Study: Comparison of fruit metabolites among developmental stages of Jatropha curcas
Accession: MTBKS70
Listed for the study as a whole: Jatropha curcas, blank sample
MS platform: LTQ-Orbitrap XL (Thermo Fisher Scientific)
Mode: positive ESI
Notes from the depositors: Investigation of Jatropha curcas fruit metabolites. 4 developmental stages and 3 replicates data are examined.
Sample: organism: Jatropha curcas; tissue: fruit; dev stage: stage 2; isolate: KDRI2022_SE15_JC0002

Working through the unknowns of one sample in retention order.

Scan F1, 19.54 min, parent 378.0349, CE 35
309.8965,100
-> Reads as inorganic or metal-containing ion. A better scan would help confirm this. (p = 0.78)

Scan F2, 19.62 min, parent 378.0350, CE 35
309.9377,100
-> Reads as inorganic or metal-containing ion. A better scan would help confirm this. (p = 0.78)

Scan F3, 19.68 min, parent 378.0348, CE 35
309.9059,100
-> Reads as inorganic or metal-containing ion. A better scan would help confirm this. (p = 0.78)

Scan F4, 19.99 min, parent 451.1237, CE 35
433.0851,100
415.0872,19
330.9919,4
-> Best ion formula, uncertain: C21H23O11+. A better scan would help confirm this. Some main peaks are unassigned, so the spectrum may be mixed.

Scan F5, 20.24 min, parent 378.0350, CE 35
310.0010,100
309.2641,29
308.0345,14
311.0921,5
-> Reads as inorganic or metal-containing ion. A better scan would help confirm this. (p = 0.78)

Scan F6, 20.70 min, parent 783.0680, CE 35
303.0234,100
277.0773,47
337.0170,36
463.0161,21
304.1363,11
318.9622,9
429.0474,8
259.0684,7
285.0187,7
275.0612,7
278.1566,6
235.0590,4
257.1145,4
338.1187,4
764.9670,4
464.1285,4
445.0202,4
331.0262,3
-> Best ion formula, uncertain: C34H23O22+. A better scan would help confirm this. Some main peaks are unassigned, so the spectrum may be mixed.

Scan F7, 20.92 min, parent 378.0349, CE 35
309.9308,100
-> Reads as inorganic or metal-containing ion. A better scan would help confirm this. (p = 0.78)

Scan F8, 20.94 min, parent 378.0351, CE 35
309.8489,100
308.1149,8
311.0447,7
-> Reads as inorganic or metal-containing ion. A better scan would help confirm this. (p = 0.78)

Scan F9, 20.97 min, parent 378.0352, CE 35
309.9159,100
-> Reads as inorganic or metal-containing ion. A better scan would help confirm this. (p = 0.78)

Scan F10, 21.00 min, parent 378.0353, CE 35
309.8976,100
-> Reads as inorganic or metal-containing ion. A better scan would help confirm this. (p = 0.78)

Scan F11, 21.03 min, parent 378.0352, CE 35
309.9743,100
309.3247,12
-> Reads as inorganic or metal-containing ion. A better scan would help confirm this. (p = 0.78)

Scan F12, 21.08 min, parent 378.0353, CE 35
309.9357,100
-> Reads as inorganic or metal-containing ion. A better scan would help confirm this. (p = 0.78)

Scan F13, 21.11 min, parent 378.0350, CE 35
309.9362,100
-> Reads as inorganic or metal-containing ion. A better scan would help confirm this. (p = 0.78)

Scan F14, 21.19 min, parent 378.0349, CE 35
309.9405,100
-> Reads as inorganic or metal-containing ion. A better scan would help confirm this. (p = 0.78)

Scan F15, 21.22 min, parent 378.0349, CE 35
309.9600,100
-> Reads as inorganic or metal-containing ion. A better scan would help confirm this. (p = 0.78)

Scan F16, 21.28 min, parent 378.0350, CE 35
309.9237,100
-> Reads as inorganic or metal-containing ion. A better scan would help confirm this. (p = 0.78)

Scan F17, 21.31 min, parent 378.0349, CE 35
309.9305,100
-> Reads as inorganic or metal-containing ion. A better scan would help confirm this. (p = 0.78)

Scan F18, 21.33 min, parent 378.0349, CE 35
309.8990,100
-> Reads as inorganic or metal-containing ion. A better scan would help confirm this. (p = 0.78)

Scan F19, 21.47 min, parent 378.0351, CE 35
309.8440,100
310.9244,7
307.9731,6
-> Reads as inorganic or metal-containing ion. A better scan would help confirm this. (p = 0.78)

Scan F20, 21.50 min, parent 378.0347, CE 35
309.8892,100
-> Reads as inorganic or metal-containing ion. A better scan would help confirm this. (p = 0.78)

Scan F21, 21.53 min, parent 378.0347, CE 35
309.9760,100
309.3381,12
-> Reads as inorganic or metal-containing ion. A better scan would help confirm this. (p = 0.78)

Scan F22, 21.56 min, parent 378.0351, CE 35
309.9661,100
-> Reads as inorganic or metal-containing ion. A better scan would help confirm this. (p = 0.78)

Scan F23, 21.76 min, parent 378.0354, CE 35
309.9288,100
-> Reads as inorganic or metal-containing ion. A better scan would help confirm this. (p = 0.78)

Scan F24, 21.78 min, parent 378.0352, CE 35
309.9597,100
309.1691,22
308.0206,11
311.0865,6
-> Reads as inorganic or metal-containing ion. A better scan would help confirm this. (p = 0.78)

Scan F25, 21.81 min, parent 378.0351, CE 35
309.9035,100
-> Reads as inorganic or metal-containing ion. A better scan would help confirm this. (p = 0.78)
